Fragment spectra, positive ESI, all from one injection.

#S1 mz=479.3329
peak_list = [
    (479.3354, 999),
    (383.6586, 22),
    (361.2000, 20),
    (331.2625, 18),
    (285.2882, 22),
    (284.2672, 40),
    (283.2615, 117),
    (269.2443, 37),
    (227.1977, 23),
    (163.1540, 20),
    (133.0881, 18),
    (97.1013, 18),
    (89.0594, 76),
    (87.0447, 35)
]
Fragments with one fitting formula: 163.1540 C6H19N4O+, 97.1013 C7H13+, 89.0594 C4H9O2+, 87.0447 C4H7O2+. Formula: undetermined. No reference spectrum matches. RT 7.3 min.

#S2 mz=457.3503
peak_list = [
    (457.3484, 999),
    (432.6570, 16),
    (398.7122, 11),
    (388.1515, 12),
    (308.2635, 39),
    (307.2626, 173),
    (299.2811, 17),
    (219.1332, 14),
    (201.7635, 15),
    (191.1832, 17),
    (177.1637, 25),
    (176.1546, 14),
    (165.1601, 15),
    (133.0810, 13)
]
Ion formula probably C26H49O6+. This scan alone may not settle the call. RT 7.3 min.
Peak formulas, by exact mass: m/z 177.1637 C13H21+ | m/z 307.2626 C20H35O2+ | m/z 457.3484 precursor

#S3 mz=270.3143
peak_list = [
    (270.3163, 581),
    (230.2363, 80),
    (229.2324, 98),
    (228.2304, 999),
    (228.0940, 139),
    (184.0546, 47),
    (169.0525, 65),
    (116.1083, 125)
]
Ion formula probably C18H40N+. This scan alone may not settle the call. RT 7.3 min.

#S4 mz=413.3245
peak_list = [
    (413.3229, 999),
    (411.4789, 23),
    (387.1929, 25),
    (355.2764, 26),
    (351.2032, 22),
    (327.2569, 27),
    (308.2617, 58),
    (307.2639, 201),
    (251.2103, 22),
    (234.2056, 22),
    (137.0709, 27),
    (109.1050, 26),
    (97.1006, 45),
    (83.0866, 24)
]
Ion formula probably C24H45O5+. This scan alone may not settle the call. RT 7.3 min.

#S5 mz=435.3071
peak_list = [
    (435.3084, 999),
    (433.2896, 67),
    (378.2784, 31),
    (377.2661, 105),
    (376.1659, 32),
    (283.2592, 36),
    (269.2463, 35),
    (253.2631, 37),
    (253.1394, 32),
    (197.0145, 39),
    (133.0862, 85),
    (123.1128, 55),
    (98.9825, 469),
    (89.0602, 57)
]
Ion formula probably C24H44NaO5+. This ion alone may not settle the call. RT 7.3 min.

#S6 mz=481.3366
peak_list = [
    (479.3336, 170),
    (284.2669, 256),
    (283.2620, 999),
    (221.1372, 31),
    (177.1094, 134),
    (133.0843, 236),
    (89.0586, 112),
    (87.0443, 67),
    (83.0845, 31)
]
Fragments with one fitting formula: 89.0586 C4H9O2+, 87.0443 C4H7O2+. Formula: undetermined. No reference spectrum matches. RT 7.3 min.

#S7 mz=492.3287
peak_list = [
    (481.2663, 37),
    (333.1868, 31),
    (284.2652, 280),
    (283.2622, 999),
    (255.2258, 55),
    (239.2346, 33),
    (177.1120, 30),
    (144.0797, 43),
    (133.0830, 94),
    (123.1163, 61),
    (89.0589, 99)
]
Ion formula probably C28H46NO6+. This scan alone may not settle the call. RT 7.3 min.
Peak formulas, by exact mass: m/z 123.1163 C9H15+ | m/z 144.0797 C10H10N+ | m/z 283.2622 C18H35O2+

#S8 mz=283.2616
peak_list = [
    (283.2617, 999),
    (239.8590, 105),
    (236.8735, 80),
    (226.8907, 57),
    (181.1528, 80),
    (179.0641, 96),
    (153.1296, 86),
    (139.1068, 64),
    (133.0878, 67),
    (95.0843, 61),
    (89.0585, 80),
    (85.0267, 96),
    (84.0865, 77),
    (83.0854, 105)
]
The ion is C18H35O2+. This scan alone may not settle the call. RT 7.3 min.

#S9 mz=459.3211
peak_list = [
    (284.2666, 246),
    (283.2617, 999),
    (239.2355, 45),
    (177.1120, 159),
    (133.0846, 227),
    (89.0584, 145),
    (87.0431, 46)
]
Ion formula probably C27H43N2O4+. This scan alone may not settle the call. RT 7.3 min.
Peak formulas, by exact mass: m/z 87.0431 C4H7O2+ | m/z 239.2355 C16H31O+ | m/z 283.2617 C18H35O2+

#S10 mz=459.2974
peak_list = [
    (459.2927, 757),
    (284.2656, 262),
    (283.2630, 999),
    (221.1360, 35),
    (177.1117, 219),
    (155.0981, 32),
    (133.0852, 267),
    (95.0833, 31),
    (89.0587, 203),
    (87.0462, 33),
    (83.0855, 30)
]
Ion formula probably C24H43O8+. This scan alone may not settle the call. RT 7.3 min.
Peak formulas, by exact mass: m/z 89.0587 C4H9O2+ | m/z 133.0852 C6H13O3+ | m/z 177.1117 C8H17O4+ | m/z 283.2630 C18H35O2+ | m/z 459.2927 precursor

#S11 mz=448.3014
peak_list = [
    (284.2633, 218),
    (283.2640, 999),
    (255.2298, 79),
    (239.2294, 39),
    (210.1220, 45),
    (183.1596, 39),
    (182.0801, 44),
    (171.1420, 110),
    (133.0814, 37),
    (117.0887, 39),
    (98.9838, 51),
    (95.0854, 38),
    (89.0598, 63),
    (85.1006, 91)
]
Fragments with one fitting formula: 89.0598 C4H9O2+, 85.1006 C6H13+. Formula: undetermined. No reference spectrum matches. RT 7.3 min.

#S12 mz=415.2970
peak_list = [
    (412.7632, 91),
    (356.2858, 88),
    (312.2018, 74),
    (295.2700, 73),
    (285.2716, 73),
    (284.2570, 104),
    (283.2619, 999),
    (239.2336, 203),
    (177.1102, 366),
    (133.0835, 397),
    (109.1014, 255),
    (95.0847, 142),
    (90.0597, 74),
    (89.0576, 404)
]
Fragments with one fitting formula: 109.1014 C8H13+, 95.0847 C7H11+. Formula: undetermined. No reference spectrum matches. RT 7.4 min.

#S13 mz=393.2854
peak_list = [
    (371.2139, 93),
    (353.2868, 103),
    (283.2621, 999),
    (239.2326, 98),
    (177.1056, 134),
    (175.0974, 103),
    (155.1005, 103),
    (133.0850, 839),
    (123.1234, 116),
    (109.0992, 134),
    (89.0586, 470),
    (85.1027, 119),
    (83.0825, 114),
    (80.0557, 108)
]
Fragments with one fitting formula: 89.0586 C4H9O2+. Candidate ion formulas, none certain: C20H41O7+ (score 0.21, explains 36%). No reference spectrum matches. RT 7.4 min.

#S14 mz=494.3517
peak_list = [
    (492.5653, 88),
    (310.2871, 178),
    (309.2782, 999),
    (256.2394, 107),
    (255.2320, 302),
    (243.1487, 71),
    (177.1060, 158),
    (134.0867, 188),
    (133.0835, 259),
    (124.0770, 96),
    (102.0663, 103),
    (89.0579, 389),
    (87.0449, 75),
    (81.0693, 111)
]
Fragments with one fitting formula: 87.0449 C4H7O2+, 81.0693 C6H9+. Formula: undetermined. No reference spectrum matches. RT 7.4 min.

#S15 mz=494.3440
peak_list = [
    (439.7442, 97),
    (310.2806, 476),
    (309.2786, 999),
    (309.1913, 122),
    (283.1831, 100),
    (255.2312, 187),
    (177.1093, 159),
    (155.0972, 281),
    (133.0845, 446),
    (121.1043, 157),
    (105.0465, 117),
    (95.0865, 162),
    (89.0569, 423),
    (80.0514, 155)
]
Ion formula probably C28H48NO6+. This scan alone may not settle the call. RT 7.4 min.

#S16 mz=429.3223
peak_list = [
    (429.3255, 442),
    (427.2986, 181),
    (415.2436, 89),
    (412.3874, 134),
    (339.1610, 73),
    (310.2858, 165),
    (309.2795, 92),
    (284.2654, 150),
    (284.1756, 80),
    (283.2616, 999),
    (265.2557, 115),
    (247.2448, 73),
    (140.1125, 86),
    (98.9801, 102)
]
Ion formula probably C24H45O6+. This scan alone may not settle the call. RT 7.5 min.
Peak formulas, by exact mass: m/z 283.2616 C18H35O2+ | m/z 309.2795 C20H37O2+

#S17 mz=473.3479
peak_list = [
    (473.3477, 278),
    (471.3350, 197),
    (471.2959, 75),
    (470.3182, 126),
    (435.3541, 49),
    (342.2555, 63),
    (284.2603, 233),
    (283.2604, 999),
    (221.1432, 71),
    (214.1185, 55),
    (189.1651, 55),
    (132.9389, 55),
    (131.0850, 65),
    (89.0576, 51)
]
Ion formula probably C26H49O7+. This ion alone may not settle the call. RT 7.5 min.

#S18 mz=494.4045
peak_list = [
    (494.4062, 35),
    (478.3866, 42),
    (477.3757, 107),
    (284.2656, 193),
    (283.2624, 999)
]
The ion is C26H56NO7+. Some main peaks are unassigned, so the spectrum may be mixed. RT 7.5 min.

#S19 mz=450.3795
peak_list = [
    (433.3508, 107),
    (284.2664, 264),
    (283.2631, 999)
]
The ion is C24H52NO6+. Some main peaks are unassigned, so the spectrum may be mixed. RT 7.6 min.

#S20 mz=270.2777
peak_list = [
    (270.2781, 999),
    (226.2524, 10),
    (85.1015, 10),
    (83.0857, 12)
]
Ion formula probably C17H36NO+. RT 7.6 min.
Peak formulas, by exact mass: m/z 83.0857 C6H11+ | m/z 85.1015 C6H13+ | m/z 226.2524 C15H32N+ loss of C2H4O | m/z 270.2781 precursor

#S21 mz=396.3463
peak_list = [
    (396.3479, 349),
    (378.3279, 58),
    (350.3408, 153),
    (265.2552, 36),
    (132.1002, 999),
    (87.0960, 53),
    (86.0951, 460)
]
The ion is C24H46NO3+. This scan alone may not settle the call. Some main peaks are unassigned, so the spectrum may be mixed. RT 7.6 min.

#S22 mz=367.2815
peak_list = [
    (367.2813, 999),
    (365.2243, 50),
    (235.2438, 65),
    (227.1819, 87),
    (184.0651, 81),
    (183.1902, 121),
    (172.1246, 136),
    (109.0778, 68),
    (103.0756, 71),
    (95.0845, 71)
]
Ion formula probably C22H39O4+. This scan alone may not settle the call. RT 7.6 min.

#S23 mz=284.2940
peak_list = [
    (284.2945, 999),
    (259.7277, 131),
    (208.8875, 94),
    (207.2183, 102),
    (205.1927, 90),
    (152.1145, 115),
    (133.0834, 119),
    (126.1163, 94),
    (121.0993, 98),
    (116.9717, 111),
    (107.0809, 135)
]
Ion formula probably C18H38NO+. RT 7.6 min.

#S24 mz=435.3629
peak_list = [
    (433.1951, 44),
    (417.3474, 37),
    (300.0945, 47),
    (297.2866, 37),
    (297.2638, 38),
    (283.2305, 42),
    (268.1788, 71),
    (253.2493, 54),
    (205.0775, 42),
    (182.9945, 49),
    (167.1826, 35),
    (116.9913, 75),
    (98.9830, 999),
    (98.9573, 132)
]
Ion C24H52O4P+, likely [M+H]+ of C24H51O4P; structure open. This scan alone may not settle the call. RT 7.7 min.
Peak formulas, by exact mass: m/z 98.9830 H4O4P+
Chance of each structure for C24H51O4P [M+H]+: 0.30 Tris(2-ethylhexyl)phosphate, CCCCC(CC)COP(=O)(OCC(CC)CCCC)OCC(CC)CCCC | 0.11 trioctyl phosphate, CCCCCCCCOP(=O)(OCCCCCCCC)OCCCCCCCC | 0.05 tris(6-methylheptan-2-yl) phosphate, CC(C)CCCC(C)OP(=O)(OC(C)CCCC(C)C)OC(C)CCCC(C)C | 0.03 trioctan-4-yl phosphate, CCCCC(CCC)OP(=O)(OC(CCC)CCCC)OC(CCC)CCCC | 0.03 tris(5-methylheptyl) phosphate, CCC(C)CCCCOP(=O)(OCCCCC(C)CC)OCCCCC(C)CC | 0.48 other

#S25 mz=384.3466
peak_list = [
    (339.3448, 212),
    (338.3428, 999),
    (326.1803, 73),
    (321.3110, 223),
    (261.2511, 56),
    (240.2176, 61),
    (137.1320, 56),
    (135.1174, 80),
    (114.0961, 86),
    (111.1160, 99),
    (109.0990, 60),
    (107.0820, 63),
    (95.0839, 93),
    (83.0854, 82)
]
Ion C23H46NO3+, likely [M+H]+ of C23H45NO3; structure open. RT 7.7 min.
Peak formulas, by exact mass: m/z 83.0854 C6H11+ | m/z 111.1160 C8H15+ | m/z 135.1174 C10H15+ | m/z 137.1320 C10H17+ | m/z 338.3428 C22H44NO+ loss of CH2O2
Chance of each structure for C23H45NO3 [M+H]+: 0.10 5-(octadecylamino)-5-oxopentanoic acid, CCCCCCCCCCCCCCCCCCNC(=O)CCCC(=O)O | 0.90 other

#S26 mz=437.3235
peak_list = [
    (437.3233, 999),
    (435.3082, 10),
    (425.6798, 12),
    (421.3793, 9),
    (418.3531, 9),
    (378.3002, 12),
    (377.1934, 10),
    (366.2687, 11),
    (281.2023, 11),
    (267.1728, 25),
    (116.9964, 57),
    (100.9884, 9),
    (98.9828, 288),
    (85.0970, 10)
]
Ion formula probably C24H46NaO5+. This ion alone may not settle the call. RT 7.7 min.

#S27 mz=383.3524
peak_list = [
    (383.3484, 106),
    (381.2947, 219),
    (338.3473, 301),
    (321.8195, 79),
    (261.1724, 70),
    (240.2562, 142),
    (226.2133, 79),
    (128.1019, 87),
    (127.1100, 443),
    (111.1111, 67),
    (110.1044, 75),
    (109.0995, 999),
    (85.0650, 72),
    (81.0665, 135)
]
Ion formula probably C24H47O3+. This scan alone may not settle the call. Some main peaks are unassigned, so the spectrum may be mixed. RT 7.8 min.

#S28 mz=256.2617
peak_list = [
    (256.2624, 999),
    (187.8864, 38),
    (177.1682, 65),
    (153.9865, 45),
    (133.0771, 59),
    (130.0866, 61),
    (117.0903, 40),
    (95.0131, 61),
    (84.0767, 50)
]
Ion formula probably C16H34NO+. This scan alone may not settle the call. RT 7.8 min.

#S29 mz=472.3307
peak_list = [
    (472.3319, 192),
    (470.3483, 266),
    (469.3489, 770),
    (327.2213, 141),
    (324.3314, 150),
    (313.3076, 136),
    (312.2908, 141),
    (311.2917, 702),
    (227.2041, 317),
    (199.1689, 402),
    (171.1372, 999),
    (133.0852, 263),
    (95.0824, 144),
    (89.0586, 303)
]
Fragments with one fitting formula: 89.0586 C4H9O2+. Formula: undetermined. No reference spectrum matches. RT 7.8 min.

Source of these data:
Sample origin: Homo sapiens
Mass spectrometer: maXis
Study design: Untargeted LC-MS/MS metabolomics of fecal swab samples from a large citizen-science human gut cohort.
Material: feces
Clinical group: healthy
Extract: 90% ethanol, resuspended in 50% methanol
Title: AmericanGut3K dataset
